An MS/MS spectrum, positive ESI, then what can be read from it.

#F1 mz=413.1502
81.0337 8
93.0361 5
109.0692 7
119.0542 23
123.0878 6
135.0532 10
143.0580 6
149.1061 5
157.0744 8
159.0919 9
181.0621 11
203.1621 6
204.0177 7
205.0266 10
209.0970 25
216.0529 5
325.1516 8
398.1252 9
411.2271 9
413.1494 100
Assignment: Fragments with one fitting formula: 159.0919 C10H11N2+, 81.0337 C5H5O+. Commonly read as 159.0919 (tryptophan immonium), though other structures fit. tR 4.5 min.

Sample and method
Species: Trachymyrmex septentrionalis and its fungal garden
Mass spectrometer: impact HD
Study design: Extracts of Trachymyrmex septentrionalis fungus gardens were collected on sampling trips in New Jersey (2017) and North Carolina (2019) and profiled by LC-MS/MS. The design is observational, comparing sampling region and garden chamber, with blanks, QC and standards included.
Extract: dichloromethane:methanol 2:1
Latitude and longitude as deposited: 35.86 N, 78.76 W
Material: fungus garden
Study: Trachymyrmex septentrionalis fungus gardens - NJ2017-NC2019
Tags: Trachymyrmex septentrionalis, Fungus garden, Fungus-growing ants
